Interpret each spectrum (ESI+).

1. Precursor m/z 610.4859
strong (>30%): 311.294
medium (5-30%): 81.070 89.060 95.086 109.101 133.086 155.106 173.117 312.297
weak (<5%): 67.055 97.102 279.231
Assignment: Composition C32H68NO9+; not identified further. Retention time: 8.9 min.

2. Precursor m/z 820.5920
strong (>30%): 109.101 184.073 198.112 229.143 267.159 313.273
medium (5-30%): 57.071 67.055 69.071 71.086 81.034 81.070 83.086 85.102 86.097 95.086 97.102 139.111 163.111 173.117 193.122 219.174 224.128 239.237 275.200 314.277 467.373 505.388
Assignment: Low-mass fragments fit 173.117 C9H17O3+, 109.101 C8H13+, 97.102 C7H13+, 95.086 C7H11+, 86.097 C5H12N+, 85.102 C6H13+, 83.086 C6H11+, 81.070 C6H9+, 81.034 C5H5O+. Retention time: 9.0 min.

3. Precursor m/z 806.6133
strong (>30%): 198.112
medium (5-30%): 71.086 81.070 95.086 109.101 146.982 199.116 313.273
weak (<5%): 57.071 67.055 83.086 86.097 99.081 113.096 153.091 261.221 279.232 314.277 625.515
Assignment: Low-mass fragments fit 109.101 C8H13+, 95.086 C7H11+, 81.070 C6H9+. Retention time: 9.2 min.

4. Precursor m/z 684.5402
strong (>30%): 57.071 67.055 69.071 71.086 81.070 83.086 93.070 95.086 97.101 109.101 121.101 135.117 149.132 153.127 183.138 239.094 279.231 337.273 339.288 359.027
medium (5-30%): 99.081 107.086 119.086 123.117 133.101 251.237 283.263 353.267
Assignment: Best ion formula, uncertain: C39H74NO8+. Retention time: 9.0 min.
Annotated peaks: 57.071 = C4H9+; 67.055 = C5H7+; 69.071 = C5H9+; 71.086 = C5H11+; 81.070 = C6H9+; 83.086 = C6H11+; 93.070 = C7H9+; 95.086 = C7H11+; 97.101 = C7H13+; 99.081 = C6H11O+; 107.086 = C8H11+; 109.101 = C8H13+; 119.086 = C9H11+; 121.101 = C9H13+; 123.117 = C9H15+; 133.101 = C10H13+; 135.117 = C10H15+; 149.132 = C11H17+; 153.127 = C10H17O+; 183.138 = C11H19O2+; 239.094 = C15H13NO2+•; 251.237 = C17H31O+

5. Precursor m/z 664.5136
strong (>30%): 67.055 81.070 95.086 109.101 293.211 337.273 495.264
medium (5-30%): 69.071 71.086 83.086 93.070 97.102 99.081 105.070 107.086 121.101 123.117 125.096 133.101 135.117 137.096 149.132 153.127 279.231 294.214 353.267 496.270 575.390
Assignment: Low-mass fragments fit 149.132 C11H17+, 135.117 C10H15+, 133.101 C10H13+, 125.096 C8H13O+, 123.117 C9H15+, 121.101 C9H13+, 109.101 C8H13+, 107.086 C8H11+, 105.070 C8H9+, 99.081 C6H11O+, 97.102 C7H13+, 95.086 C7H11+, 93.070 C7H9+, 83.086 C6H11+, 81.070 C6H9+. Retention time: 9.2 min.

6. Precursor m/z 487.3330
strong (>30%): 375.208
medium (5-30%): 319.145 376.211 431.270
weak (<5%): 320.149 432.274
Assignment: Ion C30H48O3P+, likely [M+H]+ of C30H47O3P; structure open. Retention time: 9.0 min.

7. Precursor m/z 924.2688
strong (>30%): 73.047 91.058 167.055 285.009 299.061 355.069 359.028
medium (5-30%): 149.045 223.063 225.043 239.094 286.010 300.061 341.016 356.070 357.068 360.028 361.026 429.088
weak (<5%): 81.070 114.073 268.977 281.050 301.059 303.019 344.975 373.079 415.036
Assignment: Reads as siloxane background ion. Retention time: 9.1 min.

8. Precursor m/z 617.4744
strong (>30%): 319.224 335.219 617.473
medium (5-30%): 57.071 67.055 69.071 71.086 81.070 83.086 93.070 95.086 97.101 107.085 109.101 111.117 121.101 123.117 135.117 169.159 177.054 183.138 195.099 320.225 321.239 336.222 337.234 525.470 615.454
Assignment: Low-mass fragments fit 169.159 C11H21O+, 135.117 C10H15+, 123.117 C9H15+, 121.101 C9H13+, 111.117 C8H15+, 109.101 C8H13+, 107.085 C8H11+, 97.101 C7H13+, 95.086 C7H11+, 93.070 C7H9+, 83.086 C6H11+, 81.070 C6H9+. Retention time: 9.0 min.

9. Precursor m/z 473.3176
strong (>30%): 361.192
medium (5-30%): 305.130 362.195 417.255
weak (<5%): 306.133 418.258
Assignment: Ion C29H46O3P+, likely [M+H]+ of C29H45O3P; structure open. Retention time: 9.0 min.

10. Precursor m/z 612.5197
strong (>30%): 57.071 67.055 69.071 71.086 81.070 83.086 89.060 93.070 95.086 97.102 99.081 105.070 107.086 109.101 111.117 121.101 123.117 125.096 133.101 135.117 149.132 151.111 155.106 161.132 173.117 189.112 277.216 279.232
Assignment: Best ion formula, uncertain: C36H70NO6+. Retention time: 9.0 min.
Annotated peaks: 57.071 = C4H9+; 67.055 = C5H7+; 69.071 = C5H9+; 71.086 = C5H11+; 81.070 = C6H9+; 83.086 = C6H11+; 93.070 = C7H9+; 95.086 = C7H11+; 97.102 = C7H13+; 99.081 = C6H11O+; 105.070 = C8H9+; 107.086 = C8H11+; 109.101 = C8H13+; 111.117 = C8H15+; 121.101 = C9H13+; 123.117 = C9H15+; 125.096 = C8H13O+; 133.101 = C10H13+; 135.117 = C10H15+; 149.132 = C11H17+; 151.111 = C10H15O+; 155.106 = C9H15O2+; 161.132 = C12H17+; 173.117 = C9H17O3+; 189.112 = C9H17O4+; 279.232 = C18H31O2+

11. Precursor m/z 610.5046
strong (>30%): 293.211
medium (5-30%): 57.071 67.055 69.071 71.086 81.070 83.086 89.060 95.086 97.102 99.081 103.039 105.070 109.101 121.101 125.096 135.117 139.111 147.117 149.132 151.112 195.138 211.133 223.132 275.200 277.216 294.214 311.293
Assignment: Ion C36H68NO6+, likely [M+NH4]+ of C36H64O6; structure open. This scan alone may not settle the call. Retention time: 9.2 min.
Annotated peaks: 57.071 = C4H9+; 67.055 = C5H7+; 69.071 = C5H9+; 71.086 = C5H11+; 81.070 = C6H9+; 83.086 = C6H11+; 95.086 = C7H11+; 97.102 = C7H13+; 99.081 = C6H11O+; 103.039 = C4H7O3+; 105.070 = C8H9+; 109.101 = C8H13+; 121.101 = C9H13+; 125.096 = C8H13O+; 135.117 = C10H15+; 139.111 = C9H15O+; 147.117 = C11H15+; 149.132 = C11H17+; 151.112 = C10H15O+; 195.138 = C12H19O2+; 211.133 = C12H19O3+; 277.216 = C18H29O2+

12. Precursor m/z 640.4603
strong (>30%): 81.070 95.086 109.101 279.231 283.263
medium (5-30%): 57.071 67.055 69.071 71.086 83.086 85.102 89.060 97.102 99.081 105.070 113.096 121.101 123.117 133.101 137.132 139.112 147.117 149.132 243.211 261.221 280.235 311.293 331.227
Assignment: Low-mass fragments fit 137.132 C10H17+, 133.101 C10H13+, 123.117 C9H15+, 121.101 C9H13+, 113.096 C7H13O+, 109.101 C8H13+, 105.070 C8H9+, 99.081 C6H11O+, 97.102 C7H13+, 95.086 C7H11+, 89.060 C4H9O2+, 85.102 C6H13+, 83.086 C6H11+, 81.070 C6H9+. Retention time: 9.1 min.

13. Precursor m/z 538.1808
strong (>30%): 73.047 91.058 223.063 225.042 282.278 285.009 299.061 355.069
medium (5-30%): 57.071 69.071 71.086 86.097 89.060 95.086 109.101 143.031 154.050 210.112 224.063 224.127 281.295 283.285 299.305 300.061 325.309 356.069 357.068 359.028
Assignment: Reads as siloxane background ion. Retention time: 9.2 min.

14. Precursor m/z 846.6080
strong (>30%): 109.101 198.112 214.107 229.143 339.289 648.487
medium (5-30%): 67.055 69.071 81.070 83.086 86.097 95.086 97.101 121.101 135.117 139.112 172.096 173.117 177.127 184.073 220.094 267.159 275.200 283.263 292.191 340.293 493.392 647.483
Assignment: Low-mass fragments fit 139.112 C9H15O+, 121.101 C9H13+, 109.101 C8H13+, 97.101 C7H13+, 95.086 C7H11+, 86.097 C5H12N+, 83.086 C6H11+, 81.070 C6H9+. Retention time: 9.0 min.

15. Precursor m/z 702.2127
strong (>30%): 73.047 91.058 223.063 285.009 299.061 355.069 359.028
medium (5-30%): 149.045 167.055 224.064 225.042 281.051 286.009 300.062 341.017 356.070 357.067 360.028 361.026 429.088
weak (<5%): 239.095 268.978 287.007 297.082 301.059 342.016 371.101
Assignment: Reads as siloxane background ion. Retention time: 9.0 min.

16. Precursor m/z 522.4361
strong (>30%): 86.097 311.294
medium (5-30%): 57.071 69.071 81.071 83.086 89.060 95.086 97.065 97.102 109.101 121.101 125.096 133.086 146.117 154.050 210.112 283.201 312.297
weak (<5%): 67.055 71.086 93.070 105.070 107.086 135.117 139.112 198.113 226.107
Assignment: Low-mass fragments fit 154.050 C7H8NO3+, 125.096 C8H13O+, 121.101 C9H13+, 109.101 C8H13+, 97.102 C7H13+, 97.065 C6H9O+, 95.086 C7H11+, 89.060 C4H9O2+, 86.097 C5H12N+, 83.086 C6H11+, 81.071 C6H9+. Commonly read as 86.097 (leucine or isoleucine immonium), though other structures fit. Retention time: 9.0 min.

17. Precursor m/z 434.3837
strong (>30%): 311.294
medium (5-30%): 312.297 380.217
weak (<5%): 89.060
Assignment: Composition C24H52NO5+; not identified further. Some main peaks are unassigned, so the spectrum may be mixed. Retention time: 8.9 min.

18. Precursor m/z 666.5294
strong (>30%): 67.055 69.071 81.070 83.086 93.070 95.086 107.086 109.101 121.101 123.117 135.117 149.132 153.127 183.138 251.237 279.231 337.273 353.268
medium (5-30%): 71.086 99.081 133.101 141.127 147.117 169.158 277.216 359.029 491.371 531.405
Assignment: Best ion formula, uncertain: C39H72NO7+. Retention time: 9.1 min.
Annotated peaks: 67.055 = C5H7+; 69.071 = C5H9+; 71.086 = C5H11+; 81.070 = C6H9+; 83.086 = C6H11+; 93.070 = C7H9+; 95.086 = C7H11+; 99.081 = C6H11O+; 107.086 = C8H11+; 109.101 = C8H13+; 121.101 = C9H13+; 123.117 = C9H15+; 133.101 = C10H13+; 135.117 = C10H15+; 141.127 = C9H17O+; 147.117 = C11H15+; 149.132 = C11H17+; 153.127 = C10H17O+; 169.158 = C11H21O+; 183.138 = C11H19O2+; 251.237 = C17H31O+; 277.216 = C18H29O2+; 279.231 = C18H31O2+

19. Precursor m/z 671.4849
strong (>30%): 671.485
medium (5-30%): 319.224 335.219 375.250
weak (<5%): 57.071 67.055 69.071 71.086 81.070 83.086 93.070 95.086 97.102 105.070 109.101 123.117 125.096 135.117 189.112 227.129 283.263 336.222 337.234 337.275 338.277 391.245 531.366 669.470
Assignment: Best ion formula, uncertain: C39H68NaO7+. Retention time: 9.1 min.

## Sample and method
Organisms in the study include: Alternaria sp. CIGOM4, Penicillium echinulatum CONTIG4, Biatriospora sp. CIGOM2, Penicillium sp. CIGOM10
Acquired on: Q Exactive Plus
Study design: Fungal strains from deep-sea sediments of the Gulf of Mexico were grown on rice medium under different temperature and light conditions (OSMAC) to explore chemical diversity and antimicrobial potential. Extracts were profiled by LC-MS/MS and molecular networking.
Run details: extract: methanol-chloroform 1:1, defatted with hexane; material: fungal solid rice culture extract
Data set: SELECTED DEEP SEA SEDIMENT FUNGI CIGOM 20211012
